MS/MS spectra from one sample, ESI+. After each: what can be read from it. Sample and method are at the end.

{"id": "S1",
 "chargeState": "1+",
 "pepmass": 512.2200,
 "peaks": [[86.0965, 102, "C5H12N+"], [120.0807, 107, "C8H10N+"], [126.0548, 97, "C6H8NO2+"], [138.0540, 130, "C7H8NO2+"], [157.0970, 91, "C7H13N2O2+"], [166.0864, 84, "C9H12NO2+"], [167.0815, 86, "C8H11N2O2+"], [185.0924, 89, "C8H13N2O3+"], [204.0868, 131, "C8H14NO5+"], [205.0973, 96, "C11H13N2O2+"], [213.1236, 98, "C10H17N2O3+"], [217.0975, 128, "C12H13N2O2+"], [235.1076, 485, "C12H15N2O3+"], [237.1213, 121], [251.1373, 152, "C13H19N2O3+"], [263.1031, 182, "C13H15N2O4+"], [263.1390, 388, "C14H19N2O3+"], [265.1179, 213, "C13H17N2O4+"], [291.1313, 341], [293.1131, 81, "C14H17N2O5+"], [293.1473, 123], [311.1750, 111, "C19H23N2O2+"], [350.2060, 285, "C18H28N3O4+"], [392.2159, 343], [428.1807, 999, "C22H26N3O6+"], [458.1888, 176, "C20H30N2O10+•"], [476.2370, 198], [494.2063, 88]]}
-> Ion C23H34N3O10+, likely [M+H]+ of C23H33N3O10; structure open. Elutes at 1.9 min.
Structure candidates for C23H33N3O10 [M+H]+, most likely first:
- O=C(O)C(Cc1ccccc1)NC(=O)C1CCCN1C(=O)C(CO)NCC(=O)C(O)C(O)C(O)CO (in silico) 0.21
- something else 0.79

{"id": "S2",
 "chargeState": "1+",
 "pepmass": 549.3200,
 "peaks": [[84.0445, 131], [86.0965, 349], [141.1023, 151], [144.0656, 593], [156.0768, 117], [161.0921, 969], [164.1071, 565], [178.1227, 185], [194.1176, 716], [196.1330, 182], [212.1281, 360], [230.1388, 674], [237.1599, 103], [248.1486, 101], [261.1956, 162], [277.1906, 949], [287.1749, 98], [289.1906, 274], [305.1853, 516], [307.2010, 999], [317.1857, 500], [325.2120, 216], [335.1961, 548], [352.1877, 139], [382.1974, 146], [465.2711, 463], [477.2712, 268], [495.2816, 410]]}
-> Fragments with one fitting formula: 144.0656 C6H10NO3+, 86.0965 C5H12N+, 84.0445 C4H6NO+. Possible markers: 86.0965 (leucine or isoleucine immonium). No formula scored well. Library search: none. Elutes at 2.0 min.

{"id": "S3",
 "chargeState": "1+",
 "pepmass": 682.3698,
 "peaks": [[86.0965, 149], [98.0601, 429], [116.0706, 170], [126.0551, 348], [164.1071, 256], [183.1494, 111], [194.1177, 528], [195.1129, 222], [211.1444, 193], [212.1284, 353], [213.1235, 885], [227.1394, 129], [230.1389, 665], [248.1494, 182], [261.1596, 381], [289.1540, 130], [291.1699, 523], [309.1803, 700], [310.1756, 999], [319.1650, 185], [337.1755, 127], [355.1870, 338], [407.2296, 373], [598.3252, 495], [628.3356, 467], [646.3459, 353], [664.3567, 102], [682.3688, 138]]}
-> Neutral losses: H2O to 664.3567, 3 H2O to 628.3356. Fragments with one fitting formula: 116.0706 C5H10NO2+, 86.0965 C5H12N+. Tentative formulas, best first: C37H52N3O9+ (score 0.15, explains 100%). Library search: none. Elutes at 2.0 min.

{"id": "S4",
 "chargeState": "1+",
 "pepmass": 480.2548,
 "peaks": [[85.0286, 71, "C4H5O2+"], [86.0965, 680, "C5H12N+"], [102.0550, 232, "C4H8NO2+"], [114.0914, 131, "C6H12NO+"], [118.0863, 65, "C5H12NO2+"], [128.1069, 226, "C7H14NO+"], [169.1332, 68, "C9H17N2O+"], [173.1285, 999, "C8H17N2O2+"], [197.1284, 301, "C10H17N2O2+"], [201.1234, 556, "C9H17N2O3+"], [212.1280, 71, "C11H18NO3+"], [213.1233, 161, "C10H17N2O3+"], [215.1392, 759, "C10H19N2O3+"], [225.1235, 238, "C11H17N2O3+"], [227.1751, 125, "C12H23N2O2+"], [231.1702, 173, "C11H23N2O3+"], [237.1234, 86, "C12H17N2O3+"], [243.1337, 357, "C11H19N2O4+"], [251.1389, 134, "C13H19N2O3+"], [255.1703, 99, "C13H23N2O3+"], [279.1333, 96], [281.1497, 78], [299.1592, 243, "C14H23N2O5+"], [310.1755, 172], [318.2026, 80, "C14H28N3O5+"], [360.2127, 115, "C16H30N3O6+"], [396.2118, 261, "C19H30N3O6+"], [426.2206, 82]]}
-> Ion C20H38N3O10+, likely [M+H]+ of C20H37N3O10; structure open. Elutes at 2.0 min.

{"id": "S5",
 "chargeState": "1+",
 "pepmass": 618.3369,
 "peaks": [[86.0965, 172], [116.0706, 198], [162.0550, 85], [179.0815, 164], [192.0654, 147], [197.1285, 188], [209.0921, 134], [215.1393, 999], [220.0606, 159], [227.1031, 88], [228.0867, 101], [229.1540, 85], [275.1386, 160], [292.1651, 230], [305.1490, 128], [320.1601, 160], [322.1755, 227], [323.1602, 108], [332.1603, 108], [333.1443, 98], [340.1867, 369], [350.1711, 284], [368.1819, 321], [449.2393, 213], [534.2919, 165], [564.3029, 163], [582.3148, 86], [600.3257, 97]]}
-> Neutral losses: 3 H2O to 564.3029. Fragments with one fitting formula: 116.0706 C5H10NO2+, 86.0965 C5H12N+. Possible markers: 86.0965 (leucine or isoleucine immonium). Tentative formulas, best first: C32H48N3O9+ (score 0.11, explains 100%). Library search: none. Elutes at 2.1 min.

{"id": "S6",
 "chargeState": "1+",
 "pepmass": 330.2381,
 "peaks": [[76.0758, 23], [81.0700, 38], [84.0444, 26], [84.0808, 27], [86.0965, 926, "C5H12N+"], [98.0600, 21], [110.0712, 45, "C5H8N3+"], [115.0389, 29], [116.0709, 51, "C5H10NO2+"], [116.1070, 393, "C6H14NO+"], [118.0863, 25], [120.0809, 51, "C8H10N+"], [123.1167, 80, "C9H15+"], [130.0499, 23], [130.0862, 199, "C6H12NO2+"], [132.1018, 45, "C6H14NO2+"], [136.0756, 39], [137.0790, 27], [156.0764, 55, "C6H10N3O2+"], [157.0975, 21], [171.1492, 950, "C9H19N2O+"], [173.1281, 71, "C8H17N2O2+"], [185.1648, 999, "C10H21N2O+"], [187.1441, 48, "C9H19N2O2+"], [199.1441, 384, "C10H19N2O2+"], [213.1597, 377, "C11H21N2O2+"], [217.1547, 88, "C10H21N2O3+"], [231.1704, 91, "C11H23N2O3+"]]}
-> Ion C16H32N3O4+, likely [M+H]+ of C16H31N3O4; structure open. This scan alone may not settle the call. Elutes at 2.1 min.
Structure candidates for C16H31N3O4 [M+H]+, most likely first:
- Leu-Val-Val, CC(C)CC(N)C(=O)NC(C(=O)NC(C(=O)O)C(C)C)C(C)C 0.07
- Ile-Val-Val, CCC(C)C(N)C(=O)NC(C(=O)NC(C(=O)O)C(C)C)C(C)C 0.03
- something else 0.90

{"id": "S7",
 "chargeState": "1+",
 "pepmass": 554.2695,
 "peaks": [[86.0966, 98, "C5H12N+"], [107.0491, 98, "C7H7O+"], [120.0808, 393, "C8H10N+"], [136.0759, 120, "C8H10NO+"], [138.0550, 84, "C7H8NO2+"], [147.0440, 96, "C9H7O2+"], [148.0756, 70, "C9H10NO+"], [165.1022, 130, "C9H13N2O+"], [187.0755, 110, "C12H11O2+"], [212.1275, 68, "C11H18NO3+"], [213.1235, 79, "C10H17N2O3+"], [214.0863, 366, "C13H12NO2+"], [226.0866, 94, "C14H12NO2+"], [229.1548, 260, "C11H21N2O3+"], [230.1386, 107, "C11H20NO4+"], [244.0968, 129, "C14H14NO3+"], [262.1072, 92, "C14H16NO4+"], [276.1338, 86, "C14H18N3O3+"], [279.1335, 732, "C14H19N2O4+"], [280.1175, 425, "C14H18NO5+"], [311.1383, 366, "C15H21NO6+•"], [341.1502, 88], [359.1606, 192, "C19H23N2O5+"], [392.2188, 106, "C20H30N3O5+"], [470.2291, 999, "C25H32N3O6+"], [500.2394, 209, "C26H34N3O7+"], [518.2495, 764, "C26H36N3O8+"], [536.2595, 103, "C26H38N3O9+"]]}
-> Ion C26H40N3O10+, likely [M+H]+ of C26H39N3O10; structure open. This scan alone may not settle the call. Elutes at 2.2 min.
Structure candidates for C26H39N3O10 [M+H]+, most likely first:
- CC(C)CC(NCC(=O)C(O)C(O)C(O)CO)C(=O)N1CCCC1C(=O)NC(Cc1ccc(O)cc1)C(=O)O (in silico) 0.07
- CCC(C)C(NCC(=O)C(O)C(O)C(O)CO)C(=O)N1CCCC1C(=O)NC(Cc1ccc(O)cc1)C(=O)O (in silico) 0.04
- something else 0.89

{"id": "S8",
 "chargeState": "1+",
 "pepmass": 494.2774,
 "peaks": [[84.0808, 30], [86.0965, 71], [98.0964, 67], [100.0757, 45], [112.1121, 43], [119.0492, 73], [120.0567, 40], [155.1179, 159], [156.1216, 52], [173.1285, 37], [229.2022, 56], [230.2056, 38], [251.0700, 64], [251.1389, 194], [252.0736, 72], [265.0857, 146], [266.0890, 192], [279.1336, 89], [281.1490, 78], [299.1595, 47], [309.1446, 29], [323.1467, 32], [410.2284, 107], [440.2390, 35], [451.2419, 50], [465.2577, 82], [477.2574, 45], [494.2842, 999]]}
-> Fragments with one fitting formula: 112.1121 C7H14N+, 98.0964 C6H12N+, 86.0965 C5H12N+, 84.0808 C5H10N+. Possible markers: 86.0965 (leucine or isoleucine immonium), 84.0808 (lysine or pipecolate immonium). No formula scored well. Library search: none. Elutes at 2.2 min.

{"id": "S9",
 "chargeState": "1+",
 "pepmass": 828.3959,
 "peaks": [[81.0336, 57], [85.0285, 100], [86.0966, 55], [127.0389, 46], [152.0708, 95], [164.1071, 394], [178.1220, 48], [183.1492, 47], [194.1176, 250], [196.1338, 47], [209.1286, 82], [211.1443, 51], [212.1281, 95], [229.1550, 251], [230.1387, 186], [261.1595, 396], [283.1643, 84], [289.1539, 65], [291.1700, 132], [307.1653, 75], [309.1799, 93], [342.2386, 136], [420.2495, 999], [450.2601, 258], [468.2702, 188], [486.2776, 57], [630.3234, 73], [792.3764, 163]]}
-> Neutral losses: 2 H2O to 792.3764. Fragments with one fitting formula: 86.0966 C5H12N+, 85.0285 C4H5O2+. No formula scored well. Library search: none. Elutes at 2.2 min.

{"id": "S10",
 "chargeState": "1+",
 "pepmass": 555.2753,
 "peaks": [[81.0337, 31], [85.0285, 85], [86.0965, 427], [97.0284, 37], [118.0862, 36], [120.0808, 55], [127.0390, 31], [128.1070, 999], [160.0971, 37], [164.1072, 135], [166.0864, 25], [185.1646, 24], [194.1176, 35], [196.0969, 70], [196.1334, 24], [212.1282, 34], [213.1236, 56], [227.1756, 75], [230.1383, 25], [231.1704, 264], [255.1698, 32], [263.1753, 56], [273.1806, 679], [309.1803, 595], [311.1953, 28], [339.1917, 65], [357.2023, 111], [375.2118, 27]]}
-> Neutral losses: C12H20O10 to 231.1704. Fragments with one fitting formula: 120.0808 C8H10N+, 86.0965 C5H12N+, 85.0285 C4H5O2+. Possible markers: 86.0965 (leucine or isoleucine immonium). Tentative formulas, best first: C23H43N2O13+ (score 0.33, explains 97%). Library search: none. Elutes at 2.2 min.

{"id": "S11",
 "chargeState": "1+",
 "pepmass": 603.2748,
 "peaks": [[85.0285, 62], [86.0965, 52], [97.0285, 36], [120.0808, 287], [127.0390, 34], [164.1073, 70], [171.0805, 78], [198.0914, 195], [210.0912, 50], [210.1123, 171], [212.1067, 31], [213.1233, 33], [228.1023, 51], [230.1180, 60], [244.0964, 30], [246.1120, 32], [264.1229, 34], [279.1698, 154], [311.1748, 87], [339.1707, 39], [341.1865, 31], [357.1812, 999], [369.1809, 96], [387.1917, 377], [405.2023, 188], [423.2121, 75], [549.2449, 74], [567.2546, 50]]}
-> Neutral losses: C12H20O10 to 279.1698. Fragments with one fitting formula: 120.0808 C8H10N+, 86.0965 C5H12N+, 85.0285 C4H5O2+. Possible markers: 120.0808 (phenylalanine immonium). No formula scored well. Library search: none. Elutes at 2.2 min.

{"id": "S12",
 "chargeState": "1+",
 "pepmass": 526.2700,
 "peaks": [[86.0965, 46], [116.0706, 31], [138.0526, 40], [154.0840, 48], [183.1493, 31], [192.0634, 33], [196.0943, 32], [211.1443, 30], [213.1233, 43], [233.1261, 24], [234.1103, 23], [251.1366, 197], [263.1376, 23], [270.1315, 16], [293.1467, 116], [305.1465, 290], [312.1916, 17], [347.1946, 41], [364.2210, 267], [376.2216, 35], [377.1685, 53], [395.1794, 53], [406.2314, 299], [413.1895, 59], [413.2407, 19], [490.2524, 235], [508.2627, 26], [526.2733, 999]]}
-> Fragments with one fitting formula: 116.0706 C5H10NO2+, 86.0965 C5H12N+. Possible markers: 86.0965 (leucine or isoleucine immonium). No formula scored well. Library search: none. Elutes at 2.3 min.

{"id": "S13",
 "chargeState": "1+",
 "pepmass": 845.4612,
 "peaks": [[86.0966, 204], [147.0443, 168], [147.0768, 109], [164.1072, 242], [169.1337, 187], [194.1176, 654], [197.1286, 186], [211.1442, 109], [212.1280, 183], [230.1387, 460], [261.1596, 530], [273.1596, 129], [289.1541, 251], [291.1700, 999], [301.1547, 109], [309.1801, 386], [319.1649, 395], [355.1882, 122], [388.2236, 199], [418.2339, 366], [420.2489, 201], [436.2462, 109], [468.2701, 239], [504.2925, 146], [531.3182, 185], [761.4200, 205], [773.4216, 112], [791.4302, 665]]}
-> Neutral losses: 3 H2O to 791.4302. Fragments with one fitting formula: 86.0966 C5H12N+. Possible markers: 86.0966 (leucine or isoleucine immonium). No formula scored well. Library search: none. Elutes at 2.3 min.

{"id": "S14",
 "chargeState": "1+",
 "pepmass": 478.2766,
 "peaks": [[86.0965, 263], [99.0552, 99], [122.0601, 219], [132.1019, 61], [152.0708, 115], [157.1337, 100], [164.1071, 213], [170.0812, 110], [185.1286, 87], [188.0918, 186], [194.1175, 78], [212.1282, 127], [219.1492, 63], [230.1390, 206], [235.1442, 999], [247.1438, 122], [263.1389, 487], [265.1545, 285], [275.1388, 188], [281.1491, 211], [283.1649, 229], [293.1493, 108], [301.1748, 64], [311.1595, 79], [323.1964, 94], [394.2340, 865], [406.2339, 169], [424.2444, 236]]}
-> Neutral losses: 3 H2O to 424.2444. Fragments with one fitting formula: 99.0552 C4H7N2O+, 86.0965 C5H12N+. Possible markers: 86.0965 (leucine or isoleucine immonium). Tentative formulas, best first: C22H36N7O5+ (score 0.08, explains 100%). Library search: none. Elutes at 2.3 min.

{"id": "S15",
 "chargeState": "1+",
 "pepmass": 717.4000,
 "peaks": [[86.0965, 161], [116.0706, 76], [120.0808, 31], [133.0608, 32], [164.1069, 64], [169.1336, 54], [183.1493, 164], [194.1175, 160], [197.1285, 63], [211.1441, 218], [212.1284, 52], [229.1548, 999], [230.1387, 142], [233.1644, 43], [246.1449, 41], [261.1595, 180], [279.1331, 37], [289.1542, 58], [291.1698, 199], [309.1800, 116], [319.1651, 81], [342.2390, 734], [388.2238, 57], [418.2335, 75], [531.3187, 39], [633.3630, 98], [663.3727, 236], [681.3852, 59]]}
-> Neutral losses: 3 H2O to 663.3727. Fragments with one fitting formula: 116.0706 C5H10NO2+, 86.0965 C5H12N+. Possible markers: 86.0965 (leucine or isoleucine immonium). No formula scored well. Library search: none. Elutes at 2.3 min.

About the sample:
Species: Zea mays
Instrument: Q-Exactive
Preparation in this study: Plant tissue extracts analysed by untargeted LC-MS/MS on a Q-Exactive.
Material: seed
Time: time point T3
Treatment: uninoculated control
Title: Corn Time Laps II
Accession: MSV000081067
